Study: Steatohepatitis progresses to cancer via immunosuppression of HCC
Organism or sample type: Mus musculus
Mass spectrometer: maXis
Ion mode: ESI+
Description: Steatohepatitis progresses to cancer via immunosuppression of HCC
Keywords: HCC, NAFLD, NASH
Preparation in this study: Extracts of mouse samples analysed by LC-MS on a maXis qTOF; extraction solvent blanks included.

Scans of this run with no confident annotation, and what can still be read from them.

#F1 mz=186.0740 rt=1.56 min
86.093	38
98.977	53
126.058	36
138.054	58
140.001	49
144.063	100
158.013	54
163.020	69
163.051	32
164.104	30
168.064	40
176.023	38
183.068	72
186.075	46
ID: The ion is C8H12NO4+. A better scan would help confirm this. Some main peaks are unassigned, so the spectrum may be mixed.

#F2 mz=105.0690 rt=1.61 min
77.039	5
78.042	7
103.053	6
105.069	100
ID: The ion is C8H9+. A better scan would help confirm this.

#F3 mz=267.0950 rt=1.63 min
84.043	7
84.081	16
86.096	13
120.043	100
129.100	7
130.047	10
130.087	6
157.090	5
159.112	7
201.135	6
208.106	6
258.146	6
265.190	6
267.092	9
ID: [M+H]+ of C12H14N2O5; a weak lead is Aminobenzoyl-glutamate, Nc1ccc(C(=O)NC(CCC(=O)O)C(=O)O)cc1 or something close to it. A better scan would help confirm this.
Assigned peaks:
84.043 C4H6NO+
84.081 C5H10N+
120.043 C7H6NO+
267.092 C12H15N2O5+ (precursor)
Chance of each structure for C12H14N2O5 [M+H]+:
Aminobenzoyl-glutamate, Nc1ccc(C(=O)NC(CCC(=O)O)C(=O)O)cc1: 0.19
none of these: 0.81

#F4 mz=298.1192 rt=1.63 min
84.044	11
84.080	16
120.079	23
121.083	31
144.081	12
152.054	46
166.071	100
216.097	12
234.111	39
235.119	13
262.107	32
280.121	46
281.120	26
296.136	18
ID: By mass alone: 84.080 C5H10N+, 84.044 C4H6NO+. Possible markers: 84.080 (lysine or pipecolate immonium).

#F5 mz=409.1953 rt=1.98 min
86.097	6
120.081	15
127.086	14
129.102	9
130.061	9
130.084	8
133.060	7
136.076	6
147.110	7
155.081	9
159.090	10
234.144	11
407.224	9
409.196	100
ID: By mass alone: 159.090 C10H11N2+, 147.110 C6H15N2O2+, 129.102 C6H13N2O+, 127.086 C6H11N2O+, 120.081 C8H10N+, 86.097 C5H12N+. Possible markers: 159.090 (tryptophan immonium), 120.081 (phenylalanine immonium), 86.097 (leucine or isoleucine immonium). Ranked ion formulas (unconfirmed): C19H26N6NaO3+ (86% of fragment height).

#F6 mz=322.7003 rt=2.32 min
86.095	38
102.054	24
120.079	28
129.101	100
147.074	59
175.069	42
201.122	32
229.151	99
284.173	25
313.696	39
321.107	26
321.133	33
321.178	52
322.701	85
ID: By mass alone: 102.054 C4H8NO2+, 86.095 C5H12N+. Possible markers: 86.095 (leucine or isoleucine immonium).

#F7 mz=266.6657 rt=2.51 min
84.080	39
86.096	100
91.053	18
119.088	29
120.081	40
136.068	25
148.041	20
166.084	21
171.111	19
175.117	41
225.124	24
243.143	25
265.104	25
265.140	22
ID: No confident match or formula.

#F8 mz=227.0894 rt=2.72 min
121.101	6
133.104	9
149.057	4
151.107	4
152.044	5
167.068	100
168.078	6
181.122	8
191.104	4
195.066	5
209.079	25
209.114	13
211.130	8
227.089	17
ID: Tentative composition C11H15O5+. The call may need more than this one scan.
Assigned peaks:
121.101 C9H13+
167.068 C9H11O3+
209.079 C11H13O4+
227.089 C11H15O5+ (precursor)

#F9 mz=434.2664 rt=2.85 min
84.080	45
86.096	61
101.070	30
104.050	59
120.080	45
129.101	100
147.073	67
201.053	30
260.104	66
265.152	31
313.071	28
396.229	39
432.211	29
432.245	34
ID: By mass alone: 120.080 C8H10N+, 104.050 C7H6N+, 101.070 C4H9N2O+, 86.096 C5H12N+, 84.080 C5H10N+. Possible markers: 120.080 (phenylalanine immonium), 86.096 (leucine or isoleucine immonium), 84.080 (lysine or pipecolate immonium).

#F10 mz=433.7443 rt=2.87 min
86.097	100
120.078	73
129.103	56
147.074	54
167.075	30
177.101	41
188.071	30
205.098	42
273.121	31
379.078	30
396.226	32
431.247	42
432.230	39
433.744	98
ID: By mass alone: 86.097 C5H12N+. Possible markers: 86.097 (leucine or isoleucine immonium).

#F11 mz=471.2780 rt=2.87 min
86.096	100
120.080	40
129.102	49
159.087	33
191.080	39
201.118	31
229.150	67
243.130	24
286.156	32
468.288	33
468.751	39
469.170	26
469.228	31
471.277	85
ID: By mass alone: 129.102 C6H13N2O+, 120.080 C8H10N+, 86.096 C5H12N+. Possible markers: 120.080 (phenylalanine immonium), 86.096 (leucine or isoleucine immonium).

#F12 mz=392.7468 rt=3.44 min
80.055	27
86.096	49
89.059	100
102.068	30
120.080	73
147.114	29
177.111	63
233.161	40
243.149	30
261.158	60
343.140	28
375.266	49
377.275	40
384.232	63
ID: By mass alone: 120.080 C8H10N+, 89.059 C4H9O2+, 86.096 C5H12N+. Possible markers: 120.080 (phenylalanine immonium), 89.059 (polyethylene glycol unit), 86.096 (leucine or isoleucine immonium).

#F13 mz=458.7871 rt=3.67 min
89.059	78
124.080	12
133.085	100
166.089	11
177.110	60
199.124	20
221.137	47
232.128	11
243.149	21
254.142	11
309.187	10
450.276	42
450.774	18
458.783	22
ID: By mass alone: 89.059 C4H9O2+. Possible markers: 89.059 (polyethylene glycol unit).

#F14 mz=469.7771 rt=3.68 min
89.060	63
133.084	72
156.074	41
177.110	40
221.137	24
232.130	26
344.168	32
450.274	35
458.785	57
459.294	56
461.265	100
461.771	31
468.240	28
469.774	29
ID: By mass alone: 89.060 C4H9O2+. Possible markers: 89.060 (polyethylene glycol unit).

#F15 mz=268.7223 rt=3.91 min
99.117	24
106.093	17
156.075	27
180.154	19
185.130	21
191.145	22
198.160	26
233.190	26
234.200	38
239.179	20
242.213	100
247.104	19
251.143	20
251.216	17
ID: Unassigned.

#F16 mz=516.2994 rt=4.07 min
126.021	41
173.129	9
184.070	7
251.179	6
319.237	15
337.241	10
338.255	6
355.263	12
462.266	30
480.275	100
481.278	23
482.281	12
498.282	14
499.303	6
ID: [M+H]+ of C26H45NO7S; best candidate, uncertain: taurohyocholic acid, CC(CCC(=O)NCCS(=O)(=O)O)C1CCC2C3C(O)C(O)C4CC(O)CCC4(C)C3CCC12C. Class: Steroids and steroid derivatives.
Assigned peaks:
126.021 C2H8NO3S+
251.179 C19H23+
319.237 C24H31+
462.266 C26H40NO4S+
480.275 C26H42NO5S+
498.282 C26H44NO6S+
Chance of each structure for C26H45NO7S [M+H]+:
taurohyocholic acid, CC(CCC(=O)NCCS(=O)(=O)O)C1CCC2C3C(O)C(O)C4CC(O)CCC4(C)C3CCC12C: 0.53
CC(CCC(=O)NCCS(=O)(=O)O)C1CCC2C3CC(O)C4CC(O)CCC4(C)C3CC(O)C12C: 0.07
CC(CCC(=O)NCCS(=O)(=O)O)C1CCC2C3(O)CCC4CC(O)CCC4(C)C3CC(O)C12C: 0.05
none of these: 0.35

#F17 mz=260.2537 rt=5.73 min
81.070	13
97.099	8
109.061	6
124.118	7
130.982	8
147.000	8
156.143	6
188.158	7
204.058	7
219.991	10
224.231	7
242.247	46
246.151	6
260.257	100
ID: Precursor loses 2 H2O to 224.231.

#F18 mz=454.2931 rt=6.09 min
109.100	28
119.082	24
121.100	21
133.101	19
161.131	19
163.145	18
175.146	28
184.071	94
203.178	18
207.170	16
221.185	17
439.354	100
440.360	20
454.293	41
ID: By mass alone: 161.131 C12H17+, 133.101 C10H13+, 121.100 C9H13+, 109.100 C8H13+.

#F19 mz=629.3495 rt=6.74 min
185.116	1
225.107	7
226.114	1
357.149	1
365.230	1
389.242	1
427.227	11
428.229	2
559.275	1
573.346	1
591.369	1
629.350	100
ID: Tentative composition C30H54NaO12+.
Assigned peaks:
185.116 C10H17O3+
225.107 C10H18NaO4+
357.149 C15H26NaO8+
365.230 C21H33O5+
629.350 C30H54NaO12+ (precursor)

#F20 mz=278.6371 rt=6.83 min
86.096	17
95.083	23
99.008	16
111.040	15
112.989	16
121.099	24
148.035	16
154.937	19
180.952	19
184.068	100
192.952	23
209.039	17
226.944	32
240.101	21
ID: No confident match or formula.

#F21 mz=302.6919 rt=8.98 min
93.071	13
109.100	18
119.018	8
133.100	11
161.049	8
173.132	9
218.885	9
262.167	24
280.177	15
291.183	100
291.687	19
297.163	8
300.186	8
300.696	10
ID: Unassigned.

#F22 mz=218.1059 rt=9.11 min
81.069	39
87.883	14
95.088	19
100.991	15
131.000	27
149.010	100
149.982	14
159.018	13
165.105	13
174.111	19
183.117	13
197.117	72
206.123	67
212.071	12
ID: By mass alone: 81.069 C6H9+.

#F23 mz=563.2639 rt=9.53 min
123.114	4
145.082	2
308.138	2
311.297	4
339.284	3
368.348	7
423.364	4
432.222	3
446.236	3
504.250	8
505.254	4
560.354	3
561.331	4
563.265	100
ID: Tentative composition C34H35N4O4+.

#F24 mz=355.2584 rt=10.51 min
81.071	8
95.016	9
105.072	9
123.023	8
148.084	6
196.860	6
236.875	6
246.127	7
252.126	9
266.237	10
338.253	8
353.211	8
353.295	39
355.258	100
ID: The ion is C22H36NaO2+. Another ion of the same compound would help confirm this.

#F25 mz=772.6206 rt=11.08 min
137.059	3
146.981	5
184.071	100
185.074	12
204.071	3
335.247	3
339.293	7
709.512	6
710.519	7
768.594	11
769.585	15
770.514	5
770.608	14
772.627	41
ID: Probably PC O-36:2, C44H86NO7P, as [M+H]+.
Assigned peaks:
184.071 C5H15NO4P+

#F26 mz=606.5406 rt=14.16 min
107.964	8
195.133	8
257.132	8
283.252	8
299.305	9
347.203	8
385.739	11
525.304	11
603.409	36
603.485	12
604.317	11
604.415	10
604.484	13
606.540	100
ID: The ion is C36H73NNaO4+. Another ion of the same compound would help confirm this.

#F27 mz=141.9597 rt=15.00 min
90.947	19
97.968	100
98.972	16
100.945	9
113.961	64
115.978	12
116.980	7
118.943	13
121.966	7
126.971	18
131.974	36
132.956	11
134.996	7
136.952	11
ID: Reads as inorganic or metal-containing ion.
